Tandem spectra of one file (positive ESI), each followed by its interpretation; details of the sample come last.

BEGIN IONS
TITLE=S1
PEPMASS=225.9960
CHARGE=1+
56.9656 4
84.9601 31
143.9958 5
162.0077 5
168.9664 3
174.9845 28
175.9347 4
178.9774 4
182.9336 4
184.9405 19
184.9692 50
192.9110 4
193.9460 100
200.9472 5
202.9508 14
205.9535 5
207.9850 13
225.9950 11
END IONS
Likely inorganic or metal-containing ion. Estimated probability 0.80. Retention time: 4.0 min.

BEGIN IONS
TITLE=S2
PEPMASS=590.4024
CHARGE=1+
69.0705 3
83.0608 4
86.0969 71 C5H12N+
95.0607 4
110.0715 100 C5H8N3+
166.0609 5 C7H8N3O2+
178.1336 38 C10H16N3+
199.1804 20 C11H23N2O+
223.1554 17
227.1745 14
234.1231 5
251.1493 24
346.2225 11
364.2347 11 C18H30N5O3+
477.3158 21
562.4077 7 C29H52N7O4+ loss of CO
590.4016 59 precursor
END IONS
Likely formula C30H51N7O5 ([M+H]+, ion C30H52N7O5+). Estimated probability 0.87. Retention time: 4.7 min.

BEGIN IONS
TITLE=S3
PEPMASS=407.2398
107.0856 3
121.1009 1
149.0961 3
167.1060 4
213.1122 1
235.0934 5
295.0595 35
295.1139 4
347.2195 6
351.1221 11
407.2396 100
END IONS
Mass differences fit C2H4O2 to 347.2195. Low-mass fragments fit 107.0856 C8H11+. Retention time: 7.0 min.

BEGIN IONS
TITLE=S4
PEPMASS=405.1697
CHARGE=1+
159.0441 4 C10H7O2+
213.0544 18 C13H9O3+ loss of C12H16O2
295.0593 6 C17H11O5+ loss of C8H14
303.1007 3
331.0960 22 C21H15O4+ loss of C4H10O
349.1064 100 C21H17O5+ loss of C4H8
405.1691 15 precursor
END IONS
[M+H]+ of C25H24O5; probably osajin, CC(C)=CCc1c2c(c3occ(-c4ccc(O)cc4)c(=O)c3c1O)C=CC(C)(C)O2 or a near isomer. Class: Isoflavonoids. Estimated probability 0.90. Retention time: 7.6 min.
Ranked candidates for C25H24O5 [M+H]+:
- osajin, CC(C)=CCc1c2c(c3occ(-c4ccc(O)cc4)c(=O)c3c1O)C=CC(C)(C)O2 (0.46)
- Warangalone, CC(C)=CCc1c2c(c(O)c3c(=O)c(-c4ccc(O)cc4)coc13)C=CC(C)(C)O2 (0.03)
- something else (0.51)

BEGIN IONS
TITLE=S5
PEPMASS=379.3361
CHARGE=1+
55.0549 5 C4H7+
57.0706 17 C4H9+
67.0550 4 C5H7+
69.0705 100 C5H9+
81.0704 17 C6H9+
83.0861 22 C6H11+
93.0701 8 C7H9+
95.0857 12 C7H11+
105.0704 8 C8H9+
107.0859 4
119.0855 4
125.1325 12 C9H17+
131.0853 8 C10H11+
145.1009 15 C11H13+
157.1011 4 C12H13+
159.1164 14 C12H15+
253.1952 9 C19H25+ loss of C9H18
379.3354 21 precursor
END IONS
Ion formula C28H43+; adduct and structure open. Class: Steroids and steroid derivatives. This scan alone may not settle the call. Estimated probability 0.98. Retention time: 10.0 min.
Ranked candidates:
- Ergosterol, CC(C)C(C)C=CC(C)C1CCC2C3=CC=C4CC(O)CCC4(C)C3CCC21C as [M+H-H2O]+ (0.23)
- CC(C)C(C)C=CC(C)C1CCC2C3C(O)C=C4CC(O)CCC4(C)C3CCC12C as [M+H-2H2O]+ (0.07)
- CC1=C(C=CC2=CCCC3(C)C2CCC3C(C)C=CC(C)C(C)C)CC(O)CC1 as [M+H-H2O]+ (0.04)
- ergosta-7,22-diene-3beta,6beta-diol, CC(C)C(C)C=CC(C)C1CCC2C3=CC(O)C4CC(O)CCC4(C)C3CCC21C as [M+H-2H2O]+ (0.03)
- something else (0.63)

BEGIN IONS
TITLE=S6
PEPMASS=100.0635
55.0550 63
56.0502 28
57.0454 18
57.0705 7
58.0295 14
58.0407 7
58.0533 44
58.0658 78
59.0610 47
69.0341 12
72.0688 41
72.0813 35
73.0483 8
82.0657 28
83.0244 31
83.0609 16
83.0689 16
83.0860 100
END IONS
Mass differences fit CO to 72.0688, C2H2O to 58.0533. Low-mass fragments fit 83.0609 C4H7N2+, 69.0341 C4H5O+, 59.0610 C2H7N2+, 58.0658 C3H8N+, 58.0295 C2H4NO+, 57.0454 C2H5N2+, 56.0502 C3H6N+, 55.0550 C4H7+. Retention time: 12.0 min.

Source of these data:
Instrument: Q Exactive Plus
This injection: state: OK; extract: methanol/dichloromethane/ethyl acetate/acetonitrile 1:1:1:1; material: backyard soil; method: C18 reverse phase, positive mode, Q Exactive Plus; setting: city: Norman
Dataset: Universtiy of Oklahoma USA soils 2019
